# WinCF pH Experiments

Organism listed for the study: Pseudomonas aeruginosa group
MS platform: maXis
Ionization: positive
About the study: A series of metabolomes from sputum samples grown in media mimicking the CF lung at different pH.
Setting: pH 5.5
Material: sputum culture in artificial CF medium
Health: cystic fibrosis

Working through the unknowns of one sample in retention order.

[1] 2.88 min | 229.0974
(183.0919,100%)(C12H11N2+ (CH2O2 lost))  (184.0936,32%)  (142.0653,22%)(C10H8N+ (C3H5NO2 lost))  (130.0630,10%)  (182.0856,10%)  (115.0563,9%)  (118.0643,8%)(C8H8N+)  (116.0546,8%)  (157.9969,7%)  (140.0500,7%)(C10H6N+ (C3H7NO2 lost))  (158.0950,7%)  (168.0794,6%)  (126.0458,6%)  (127.0431,6%)
Likely formula C13H12N2O2 ([M+H]+, ion C13H13N2O2+). Confidence 0.85.

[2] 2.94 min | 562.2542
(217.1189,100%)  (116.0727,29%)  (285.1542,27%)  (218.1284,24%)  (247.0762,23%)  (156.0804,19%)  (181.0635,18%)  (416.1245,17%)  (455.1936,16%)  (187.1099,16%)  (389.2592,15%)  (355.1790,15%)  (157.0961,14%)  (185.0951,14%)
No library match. No formula scored well. Low-mass fragments fit 156.0804 C11H10N+.

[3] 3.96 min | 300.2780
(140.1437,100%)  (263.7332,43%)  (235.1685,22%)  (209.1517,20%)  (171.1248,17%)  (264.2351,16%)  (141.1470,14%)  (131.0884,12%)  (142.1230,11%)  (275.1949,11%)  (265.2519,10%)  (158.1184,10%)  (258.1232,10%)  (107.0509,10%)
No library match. No formula scored well.

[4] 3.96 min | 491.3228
(120.0803,100%)(C8H10N+)  (233.1660,54%)(C14H21N2O+)  (261.1595,23%)(C15H21N2O2+)  (213.1608,22%)(C11H21N2O2+)  (234.1691,21%)  (232.1804,20%)(C14H22N3+)  (185.1715,16%)  (261.1981,13%)  (165.1281,12%)(C11H17O+)  (431.6922,12%)  (178.9274,11%)  (489.3004,11%)  (107.9701,11%)  (157.1451,11%)(C7H17N4+)
Ion formula probably C26H43N4O5+. Confidence 0.84.
Possible structures for C26H42N4O5 [M+H]+ (probability): CCC(C)C(NC(=O)C(NC(=O)C(CC(C)C)NC(=O)C(N)Cc1ccccc1)C(C)C)C(=O)O 15%; CC(C)CC(NC(=O)C(N)Cc1ccccc1)C(=O)NC(CC(C)C)C(=O)NC(C(=O)O)C(C)C 5%; something else 80%

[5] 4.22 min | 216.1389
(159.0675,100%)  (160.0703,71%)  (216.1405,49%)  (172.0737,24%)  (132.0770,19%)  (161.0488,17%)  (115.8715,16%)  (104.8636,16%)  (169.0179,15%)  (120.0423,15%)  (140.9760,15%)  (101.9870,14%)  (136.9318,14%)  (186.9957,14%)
Likely formula C14H17NO ([M+H]+, ion C14H18NO+). Some main peaks are unassigned, so the spectrum may be mixed.

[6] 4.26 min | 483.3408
(412.2852,100%)(C26H38NO3+ (H9NO3 lost))  (337.2503,55%)  (338.2597,35%)(C24H34O+•)  (413.2878,34%)  (261.1145,33%)  (158.0795,30%)  (319.2428,28%)(C24H31+)  (227.1423,27%)(C16H19O+)  (209.1309,23%)(C16H17+)  (200.1187,22%)(C14H16O+•)  (318.2120,20%)  (210.1130,18%)(C11H16NO3+)  (159.1232,18%)  (339.2640,18%)(C19H35N2O3+)
[M+NH4]+ of C26H43NO6; best candidate, uncertain: glycocholic acid, CC(CCC(=O)NCC(=O)O)C1CCC2C3C(O)CC4CC(O)CCC4(C)C3CC(O)C12C. Class: Steroids and steroid derivatives. A better scan would help confirm this. Confidence 0.52.
Possible structures for C26H43NO6 [M+NH4]+ (probability): glycocholic acid, CC(CCC(=O)NCC(=O)O)C1CCC2C3C(O)CC4CC(O)CCC4(C)C3CC(O)C12C 52%; CC(CCC(=O)NCC(=O)O)C1CCC2C3CC(O)C4CC(O)CCC4(C)C3CC(O)C12C 3%; CC(CCC(=O)NCC(=O)O)C1CCC2C3CC(O)C4C(O)CCCC4(C)C3CC(O)C12C 3%; something else 42%

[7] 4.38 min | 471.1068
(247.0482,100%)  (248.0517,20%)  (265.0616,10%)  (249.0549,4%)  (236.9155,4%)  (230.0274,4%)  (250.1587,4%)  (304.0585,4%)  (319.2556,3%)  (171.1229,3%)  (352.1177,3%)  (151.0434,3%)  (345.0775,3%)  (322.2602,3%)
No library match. Candidate ion formulas, none certain: C14H25N4O10P2+ (82% of fragment height).

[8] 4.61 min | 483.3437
(412.2838,100%)(C26H38NO3+ (H9NO3 lost))  (337.2535,80%)(C24H33O+)  (413.2899,31%)  (227.1431,26%)(C16H19O+)  (319.2415,25%)(C24H31+)  (338.2578,24%)  (369.1892,15%)  (430.2914,15%)  (197.1305,14%)  (320.2468,13%)(C19H32N2O2+•)  (213.1651,12%)  (304.1837,12%)  (211.1459,12%)  (225.1699,11%)
[M+NH4]+ of C26H43NO6; best candidate, uncertain: glycocholic acid, CC(CCC(=O)NCC(=O)O)C1CCC2C3C(O)CC4CC(O)CCC4(C)C3CC(O)C12C. Class: Steroids and steroid derivatives. Confidence 0.64.
Possible structures for C26H43NO6 [M+NH4]+ (probability): glycocholic acid, CC(CCC(=O)NCC(=O)O)C1CCC2C3C(O)CC4CC(O)CCC4(C)C3CC(O)C12C 64%; CC(CCC(=O)NCC(=O)O)C1CCC2C3(O)CCC4CC(O)CCC4(C)C3CC(O)C12C 8%; CC(CCC(=O)NCC(=O)O)C1CCC2C3CC(O)C4CC(O)CCC4(C)C3CC(O)C12C 3%; something else 25%

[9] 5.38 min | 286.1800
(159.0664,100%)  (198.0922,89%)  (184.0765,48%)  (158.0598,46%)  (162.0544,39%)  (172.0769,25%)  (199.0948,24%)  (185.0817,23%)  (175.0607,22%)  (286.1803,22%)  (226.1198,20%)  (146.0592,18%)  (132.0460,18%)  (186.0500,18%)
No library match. No formula scored well.

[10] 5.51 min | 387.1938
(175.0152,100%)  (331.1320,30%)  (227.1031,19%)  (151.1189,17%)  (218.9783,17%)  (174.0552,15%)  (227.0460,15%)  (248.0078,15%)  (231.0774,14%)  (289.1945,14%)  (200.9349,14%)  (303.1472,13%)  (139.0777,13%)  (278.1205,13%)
Ion formula probably C21H27N2O5+. A better scan would help confirm this.

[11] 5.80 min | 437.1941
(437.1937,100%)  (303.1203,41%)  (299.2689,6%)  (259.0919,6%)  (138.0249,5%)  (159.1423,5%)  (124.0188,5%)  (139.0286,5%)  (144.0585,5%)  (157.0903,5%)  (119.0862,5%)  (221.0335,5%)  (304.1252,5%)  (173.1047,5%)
Ion formula probably C24H30NaO6+. A better scan would help confirm this.

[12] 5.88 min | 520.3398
(184.0742,100%)  (185.0757,17%)  (337.2750,13%)(C21H37O3+)  (125.0025,8%)  (338.2807,7%)(C17H41NO3P+)  (121.1045,6%)  (124.9436,5%)  (376.9651,5%)  (193.1617,5%)  (147.1165,4%)(C11H15+)  (176.0779,4%)  (380.0473,4%)  (77.9704,4%)  (137.1367,4%)
Tentatively the lipid LPC 18:2 (C26H50NO7P, [M+H]+). Confidence 0.58.

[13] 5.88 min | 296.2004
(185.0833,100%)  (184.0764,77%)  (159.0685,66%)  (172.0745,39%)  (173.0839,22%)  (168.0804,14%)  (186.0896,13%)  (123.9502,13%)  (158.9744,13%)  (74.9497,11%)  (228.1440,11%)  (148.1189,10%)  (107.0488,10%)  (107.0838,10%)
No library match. Candidate ion formulas, none certain: C20H26NO+ (51% of fragment height). The first would be C20H25NO as [M+H]+. Assuming C20H26NO+: assigned ions: 184.0764 C12H10NO+, 172.0745 C11H10NO+, 168.0804 C12H10N+, 107.0488 C7H7O+.

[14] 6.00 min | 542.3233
(184.0730,100%)(C5H15NO4P+)  (337.2795,22%)  (483.2538,19%)  (339.2901,15%)(C21H39O3+)  (493.2301,15%)  (146.9834,15%)(C4H4O4P+)  (147.9842,11%)  (104.1077,11%)(C5H14NO+)  (228.0568,11%)  (126.1038,11%)  (332.9849,10%)  (338.2725,10%)  (485.2590,10%)  (197.1938,10%)
Ion formula probably C28H49NO7P+. Class: Glycerophospholipids. Confidence 0.84.

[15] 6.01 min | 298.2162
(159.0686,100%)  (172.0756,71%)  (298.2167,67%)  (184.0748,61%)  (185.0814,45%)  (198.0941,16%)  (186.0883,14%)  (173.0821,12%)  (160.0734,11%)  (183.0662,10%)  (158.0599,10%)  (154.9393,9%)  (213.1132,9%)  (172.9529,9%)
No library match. Candidate ion formulas, none certain: C20H28NO+ (40% of fragment height). The first would be C20H27NO as [M+H]+. Assuming C20H28NO+: assigned ions: 184.0748 C12H10NO+, 172.0756 C11H10NO+, 158.0599 C10H8NO+.

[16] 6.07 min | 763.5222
(437.1945,100%)(C19H34O9P+)  (353.3592,22%)  (438.2015,19%)  (351.3376,9%)(C22H43N2O+)  (439.2872,8%)  (537.2020,8%)  (437.1442,8%)  (296.7408,8%)  (314.2882,7%)  (597.3740,7%)(C29H58O10P+)  (299.1700,7%)  (454.1931,7%)  (184.0743,6%)  (199.1189,6%)
Tentatively the lipid PS 33:2 (C39H72NO10P, [M+NH4]+). Confidence 0.58.

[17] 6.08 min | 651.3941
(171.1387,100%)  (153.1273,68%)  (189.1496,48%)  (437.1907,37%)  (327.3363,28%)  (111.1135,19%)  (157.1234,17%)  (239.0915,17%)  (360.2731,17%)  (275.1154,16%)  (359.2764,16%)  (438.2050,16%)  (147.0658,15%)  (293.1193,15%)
Composition C32H59O13+; not identified further. A better scan would help confirm this.

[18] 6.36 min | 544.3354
(146.9810,100%)(C2H5NaO4P+)  (339.2879,86%)  (485.2664,34%)(C23H43NaO7P+ (C3H9N lost))  (184.0727,28%)  (281.1088,17%)  (208.0023,14%)  (493.9942,14%)  (257.1181,13%)(C16H17O3+)  (377.2043,13%)(C16H35NaO6P+)  (104.1091,12%)  (442.4969,12%)  (164.9939,11%)  (317.1809,11%)  (86.0669,11%)
Ion formula probably C26H52NNaO7P+. Class: Glycerophospholipids. Confidence 0.58.

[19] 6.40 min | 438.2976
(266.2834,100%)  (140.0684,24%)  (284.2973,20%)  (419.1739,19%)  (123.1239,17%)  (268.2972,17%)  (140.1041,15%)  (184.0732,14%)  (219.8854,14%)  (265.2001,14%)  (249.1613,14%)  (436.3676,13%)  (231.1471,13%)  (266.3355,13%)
Ion formula probably C21H45NO6P+.

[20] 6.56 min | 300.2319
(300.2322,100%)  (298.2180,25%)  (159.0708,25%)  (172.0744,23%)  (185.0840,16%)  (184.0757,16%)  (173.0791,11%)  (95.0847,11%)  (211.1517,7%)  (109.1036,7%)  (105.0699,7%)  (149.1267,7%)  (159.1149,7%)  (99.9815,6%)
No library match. No formula scored well. Low-mass fragments fit 105.0699 C8H9+, 95.0847 C7H11+.

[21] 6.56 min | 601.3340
(341.3056,100%)(C21H41O3+)  (133.0856,32%)(C6H13O3+)  (342.3044,31%)  (301.1424,22%)  (155.0124,22%)  (317.2137,11%)  (370.6621,11%)  (411.3171,10%)  (443.1703,10%)  (305.2101,10%)(C19H29O3+)  (155.0341,10%)(C7H7O4+)  (391.1674,10%)  (597.4712,9%)  (98.9863,9%)
Tentatively the lipid LPI 18:0 (C27H53O12P, [M+H]+). Confidence 0.58.

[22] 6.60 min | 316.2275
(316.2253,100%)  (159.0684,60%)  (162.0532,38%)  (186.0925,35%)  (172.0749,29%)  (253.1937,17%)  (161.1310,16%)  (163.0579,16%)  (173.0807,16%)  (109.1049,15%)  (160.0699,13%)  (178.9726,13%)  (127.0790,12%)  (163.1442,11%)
Likely formula C20H29NO2 ([M+H]+, ion C20H30NO2+).

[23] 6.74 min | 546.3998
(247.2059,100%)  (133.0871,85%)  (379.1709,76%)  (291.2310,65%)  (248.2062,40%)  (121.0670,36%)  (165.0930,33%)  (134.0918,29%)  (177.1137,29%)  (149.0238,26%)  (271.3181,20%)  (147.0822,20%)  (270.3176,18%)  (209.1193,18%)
Ion formula probably C29H56NO8+.

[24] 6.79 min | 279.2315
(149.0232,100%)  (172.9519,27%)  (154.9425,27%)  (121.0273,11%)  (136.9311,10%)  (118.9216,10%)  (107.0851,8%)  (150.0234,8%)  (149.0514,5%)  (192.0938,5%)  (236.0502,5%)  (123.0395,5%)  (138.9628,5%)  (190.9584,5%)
Ion formula probably C18H31O2+. A better scan would help confirm this. Some main peaks are unassigned, so the spectrum may be mixed.

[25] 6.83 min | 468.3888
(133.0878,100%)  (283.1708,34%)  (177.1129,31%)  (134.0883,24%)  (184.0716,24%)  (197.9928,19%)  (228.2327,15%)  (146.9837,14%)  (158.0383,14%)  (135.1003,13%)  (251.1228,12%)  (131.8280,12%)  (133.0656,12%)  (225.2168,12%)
Ion formula probably C24H54NO7+. Some main peaks are unassigned, so the spectrum may be mixed.

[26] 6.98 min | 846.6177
(546.3518,100%)  (104.1072,36%)(C5H14NO+)  (547.3595,29%)(C25H56O10P+)  (548.3679,16%)(C28H55NO7P+)  (546.4638,11%)(C31H65NO4P+)  (808.0067,9%)  (487.2764,7%)  (381.4124,7%)  (774.5679,7%)(C42H81NO9P+ (C4H8O lost))  (111.0443,7%)(C6H7O2+)  (284.3307,7%)(C19H42N+)  (542.3188,7%)  (576.4272,7%)  (524.3728,6%)(C26H55NO7P+)
Ion formula probably C46H89NO10P+. A better scan would help confirm this. Confidence 0.78.

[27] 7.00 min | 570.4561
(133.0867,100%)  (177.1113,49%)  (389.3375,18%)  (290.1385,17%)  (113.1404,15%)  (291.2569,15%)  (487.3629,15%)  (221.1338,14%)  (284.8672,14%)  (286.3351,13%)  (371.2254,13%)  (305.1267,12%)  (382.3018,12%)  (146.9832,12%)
Ion formula probably C29H64NO9+.

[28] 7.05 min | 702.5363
(133.0858,100%)(C6H13O3+)  (177.1119,74%)(C8H17O4+)  (265.1674,23%)(C15H23NO3+•)  (221.1383,22%)(C10H21O5+)  (504.3070,19%)  (503.3052,19%)(C22H47O12+)  (376.3473,18%)  (49.9925,17%)  (644.0261,17%)  (414.7874,15%)  (345.3135,14%)(C24H41O+)  (178.1171,14%)  (603.3110,13%)  (137.1342,13%)
Ion formula probably C35H76NO12+. Class: Organooxygen compounds. Confidence 0.75.

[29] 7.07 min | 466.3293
(294.3134,100%)(C20H40N+)  (312.3254,42%)(C20H42NO+)  (295.3202,34%)  (392.2945,11%)(C20H43NO4P+ (C3H6O2 lost))  (203.0538,9%)  (242.2444,8%)  (246.9854,8%)  (156.0109,8%)  (258.0624,8%)  (184.0771,8%)  (232.1424,8%)  (390.1421,8%)  (119.0859,7%)(C9H11+)  (123.0401,7%)
Tentatively the lipid LPE O-18:1 (C23H48NO6P, [M+H]+). Confidence 0.64.
